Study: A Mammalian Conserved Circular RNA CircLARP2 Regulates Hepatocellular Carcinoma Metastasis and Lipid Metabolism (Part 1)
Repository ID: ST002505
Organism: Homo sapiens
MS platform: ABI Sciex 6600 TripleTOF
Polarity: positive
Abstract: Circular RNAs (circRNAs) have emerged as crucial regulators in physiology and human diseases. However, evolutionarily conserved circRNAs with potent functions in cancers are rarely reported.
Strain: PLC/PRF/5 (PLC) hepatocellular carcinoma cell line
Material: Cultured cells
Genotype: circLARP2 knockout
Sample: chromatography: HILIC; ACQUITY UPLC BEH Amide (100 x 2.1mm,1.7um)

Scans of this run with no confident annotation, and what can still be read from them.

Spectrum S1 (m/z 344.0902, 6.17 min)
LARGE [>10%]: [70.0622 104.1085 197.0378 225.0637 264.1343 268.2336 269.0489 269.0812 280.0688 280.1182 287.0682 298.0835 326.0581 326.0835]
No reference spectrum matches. Candidate ion formulas, none certain: C13H18N3O6S+ (77% of fragment height). If right, neutral C13H17N3O6S, [M+H]+. If C13H18N3O6S+: main product ions: 326.0835 C13H16N3O5S+, 298.0835 C12H16N3O4S+, 287.0682 C11H15N2O5S+, 269.0489 C12H13O5S+, 264.1343 C13H18N3O3+, 197.0378 C8H9N2O2S+, 104.1085 C5H14NO+. Precursor loses CH2O2 to 298.0835, SO3 to 264.1343.

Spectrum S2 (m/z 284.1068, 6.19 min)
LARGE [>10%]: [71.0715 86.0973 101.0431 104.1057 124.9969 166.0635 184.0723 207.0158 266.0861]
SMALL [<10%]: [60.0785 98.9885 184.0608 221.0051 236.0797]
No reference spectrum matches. Candidate ion formulas, none certain: C12H18N3O3S+ (69% of fragment height). Small ions: 104.1057 C5H14NO+, 86.0973 C5H12N+.

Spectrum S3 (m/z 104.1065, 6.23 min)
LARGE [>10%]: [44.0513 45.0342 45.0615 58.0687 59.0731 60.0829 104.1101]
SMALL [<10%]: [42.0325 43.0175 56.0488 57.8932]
Composition C5H14NO+; not identified further. Possibly formed in the source. Some main peaks are unassigned, so the spectrum may be mixed.

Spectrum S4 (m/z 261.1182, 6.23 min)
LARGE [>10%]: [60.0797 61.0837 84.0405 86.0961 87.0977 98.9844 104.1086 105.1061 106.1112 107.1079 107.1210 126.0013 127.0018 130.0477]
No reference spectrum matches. Formula: undetermined. Small ions: 86.0961 C5H12N+, 60.0797 C3H10N+. The spectrum may be mixed.

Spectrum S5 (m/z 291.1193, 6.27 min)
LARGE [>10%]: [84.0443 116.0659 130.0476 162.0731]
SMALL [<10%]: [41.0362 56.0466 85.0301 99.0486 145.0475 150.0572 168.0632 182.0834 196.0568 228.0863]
Composition C11H19N2O7+; not identified further. This scan alone may not settle the call.

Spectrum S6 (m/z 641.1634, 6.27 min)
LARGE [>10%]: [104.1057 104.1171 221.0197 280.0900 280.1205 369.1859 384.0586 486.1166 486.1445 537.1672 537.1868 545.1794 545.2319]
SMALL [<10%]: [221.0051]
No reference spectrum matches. Formula: undetermined. Small ions: 104.1171 C4H14N3+, 104.1057 C5H14NO+.

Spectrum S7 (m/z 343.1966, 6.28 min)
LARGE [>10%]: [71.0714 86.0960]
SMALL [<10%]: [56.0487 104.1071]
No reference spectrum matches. Candidate ion formulas, none certain: C15H27N4O5+ (95% of fragment height). Small ions: 86.0960 C5H12N+.

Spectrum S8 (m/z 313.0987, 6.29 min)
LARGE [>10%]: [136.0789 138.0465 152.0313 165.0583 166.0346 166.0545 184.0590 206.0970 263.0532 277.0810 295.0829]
Composition C11H18N2NaO7+; not identified further. Another ion of the same compound would help confirm this.

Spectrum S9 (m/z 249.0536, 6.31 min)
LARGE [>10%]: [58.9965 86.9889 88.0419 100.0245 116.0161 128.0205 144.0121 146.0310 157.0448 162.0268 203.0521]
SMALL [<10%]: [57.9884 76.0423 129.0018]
Likely formula C8H12N2O5S ([M+H]+, ion C8H13N2O5S+). Likely class: Carboxylic acids and derivatives.
Peak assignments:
58.9965: C2H3S+
86.9889: C3H3OS+
116.0161: C4H6NOS+
129.0018: C5H5O2S+
144.0121: C5H6NO2S+
Chance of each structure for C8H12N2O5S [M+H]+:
CC1(C(=O)O)NC(C(=O)NCC(=O)O)CS1 (in silico) 0.17
O=C(O)CNC(=O)C1CSCC(C(=O)O)N1 (in silico) 0.03
none of these 0.80

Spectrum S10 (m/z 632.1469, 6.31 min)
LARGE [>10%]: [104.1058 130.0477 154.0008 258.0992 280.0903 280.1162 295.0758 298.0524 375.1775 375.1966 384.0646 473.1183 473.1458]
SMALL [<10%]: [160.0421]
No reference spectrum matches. Formula: undetermined. Small ions: 104.1058 C5H14NO+.

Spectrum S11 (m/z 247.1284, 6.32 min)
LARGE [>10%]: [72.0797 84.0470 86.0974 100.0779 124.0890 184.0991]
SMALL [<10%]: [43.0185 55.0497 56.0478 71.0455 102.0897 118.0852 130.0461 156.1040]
Tentatively Val-Glu, CC(C)C(N)C(=O)NC(CCC(=O)O)C(=O)O or a related isomer (C10H18N2O5, [M+H]+). Some main peaks are unassigned, so the spectrum may be mixed.

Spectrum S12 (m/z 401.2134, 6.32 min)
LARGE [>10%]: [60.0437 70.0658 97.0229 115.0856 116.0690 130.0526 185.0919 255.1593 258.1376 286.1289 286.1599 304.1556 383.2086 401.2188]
Likely formula C16H28N6O6 ([M+H]+, ion C16H29N6O6+). Likely class: Polypeptides. This scan alone may not settle the call.
Peak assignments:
60.0437: C2H6NO+
70.0658: C4H8N+
115.0856: C5H11N2O+
185.0919: C8H13N2O3+
401.2188: C16H29N6O6+ precursor

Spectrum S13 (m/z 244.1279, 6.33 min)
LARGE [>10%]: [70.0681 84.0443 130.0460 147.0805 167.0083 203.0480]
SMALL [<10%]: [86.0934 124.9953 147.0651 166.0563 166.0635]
Composition C10H18N3O4+; not identified further. This scan alone may not settle the call. Some main peaks are unassigned, so the spectrum may be mixed.

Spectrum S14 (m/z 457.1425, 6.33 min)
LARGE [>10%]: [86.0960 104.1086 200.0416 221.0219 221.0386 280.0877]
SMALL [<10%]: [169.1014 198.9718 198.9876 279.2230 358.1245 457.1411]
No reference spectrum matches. Formula: undetermined. Small ions: 169.1014 C13H13+, 86.0960 C5H12N+.

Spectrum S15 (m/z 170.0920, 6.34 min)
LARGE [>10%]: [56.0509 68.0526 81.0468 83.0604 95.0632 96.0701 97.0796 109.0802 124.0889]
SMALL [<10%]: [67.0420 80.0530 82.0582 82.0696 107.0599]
Tentative composition C7H12N3O2+. This spectrum alone may not be enough to confirm it.

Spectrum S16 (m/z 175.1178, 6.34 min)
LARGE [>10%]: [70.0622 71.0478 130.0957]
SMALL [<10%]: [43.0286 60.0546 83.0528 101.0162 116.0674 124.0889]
Composition C6H15N4O2+; not identified further. This scan alone may not settle the call. Some main peaks are unassigned, so the spectrum may be mixed.

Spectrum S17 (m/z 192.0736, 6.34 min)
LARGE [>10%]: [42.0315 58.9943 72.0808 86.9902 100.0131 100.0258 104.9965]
Tentative composition C7H11N3NaO2+. Another ion of the same compound would help confirm this.
Peak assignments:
72.0808: C4H10N+

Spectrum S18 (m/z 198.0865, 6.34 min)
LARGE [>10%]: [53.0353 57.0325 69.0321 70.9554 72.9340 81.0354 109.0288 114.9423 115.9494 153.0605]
Composition C6H13N3NaO3+; not identified further. Another ion of the same compound would help confirm this. Some main peaks are unassigned, so the spectrum may be mixed.

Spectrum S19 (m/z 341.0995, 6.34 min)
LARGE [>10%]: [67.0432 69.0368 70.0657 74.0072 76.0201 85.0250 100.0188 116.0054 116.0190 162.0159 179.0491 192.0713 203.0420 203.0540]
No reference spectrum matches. Formula: undetermined. Precursor loses C6H10O5 to 179.0491. Small ions: 70.0657 C4H8N+.

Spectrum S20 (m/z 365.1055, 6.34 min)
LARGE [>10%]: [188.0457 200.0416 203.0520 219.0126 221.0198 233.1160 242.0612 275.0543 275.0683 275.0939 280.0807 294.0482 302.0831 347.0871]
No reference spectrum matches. Candidate ion formulas, none certain: C19H17N4O2S+ (87% of fragment height). Precursor loses C6H10O5 to 203.0520.

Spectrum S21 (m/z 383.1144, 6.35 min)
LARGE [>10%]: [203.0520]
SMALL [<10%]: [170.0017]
Tentative composition C12H24NaO12+. Another ion of the same compound would help confirm this.
Peak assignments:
203.0520: C6H12NaO6+

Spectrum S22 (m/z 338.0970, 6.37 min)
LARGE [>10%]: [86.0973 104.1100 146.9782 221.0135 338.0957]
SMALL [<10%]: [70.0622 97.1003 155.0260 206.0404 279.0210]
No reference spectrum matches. Candidate ion formulas, none certain: C15H17FN3O3S+ (83% of fragment height). If right, neutral C15H16FN3O3S, [M+H]+. If C15H17FN3O3S+: peaks explained: 279.0210 C12H8FN2O3S+, 97.1003 C7H13+, 86.0973 C5H12N+.

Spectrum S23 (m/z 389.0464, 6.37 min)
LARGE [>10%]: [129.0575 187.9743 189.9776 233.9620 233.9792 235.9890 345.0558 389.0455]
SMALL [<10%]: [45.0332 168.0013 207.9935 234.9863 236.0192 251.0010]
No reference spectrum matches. Candidate ion formulas, none certain: C14H17N2O7S2+ (96% of fragment height). Precursor loses CO2 to 345.0558. Small ions: 45.0332 C2H5O+.

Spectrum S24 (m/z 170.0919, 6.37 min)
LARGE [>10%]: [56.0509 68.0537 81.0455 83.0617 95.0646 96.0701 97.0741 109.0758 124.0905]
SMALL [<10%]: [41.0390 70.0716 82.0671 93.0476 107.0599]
Tentative composition C7H12N3O2+. This spectrum alone may not be enough to confirm it. Some main peaks are unassigned, so the spectrum may be mixed.

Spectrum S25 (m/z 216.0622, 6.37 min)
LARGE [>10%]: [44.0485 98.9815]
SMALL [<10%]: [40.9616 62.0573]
[M+H]+ of C5H14NO6P, probably glycerol-3-phosphoethanolamine, NCCOP(=O)(O)OCC(O)CO.
Peak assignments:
44.0485: C2H6N+
Chance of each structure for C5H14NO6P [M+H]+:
glycerol-3-phosphoethanolamine, NCCOP(=O)(O)OCC(O)CO 0.77
none of these 0.23

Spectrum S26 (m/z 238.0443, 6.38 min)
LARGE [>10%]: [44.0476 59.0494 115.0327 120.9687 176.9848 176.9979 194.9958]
Composition C5H14NNaO6P+; not identified further. Another ion of the same compound would help confirm this. Some main peaks are unassigned, so the spectrum may be mixed.

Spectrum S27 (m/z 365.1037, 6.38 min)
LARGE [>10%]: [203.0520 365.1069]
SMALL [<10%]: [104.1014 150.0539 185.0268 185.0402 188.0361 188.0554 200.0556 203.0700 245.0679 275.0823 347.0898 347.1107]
Tentative composition C12H22NaO11+.

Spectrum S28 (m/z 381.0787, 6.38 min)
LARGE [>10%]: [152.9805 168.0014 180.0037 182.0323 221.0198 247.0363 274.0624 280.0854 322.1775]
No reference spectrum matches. Candidate ion formulas, none certain: C13H21N2O7S2+ (90% of fragment height).

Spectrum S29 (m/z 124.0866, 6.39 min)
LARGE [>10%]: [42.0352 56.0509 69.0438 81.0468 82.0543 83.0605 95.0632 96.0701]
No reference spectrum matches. Candidate ion formulas, none certain: C6H10N3+ (57% of fragment height). If C6H10N3+: fragment formulas: 83.0605 C4H7N2+, 69.0438 C3H5N2+, 56.0509 C3H6N+, 42.0352 C2H4N+.
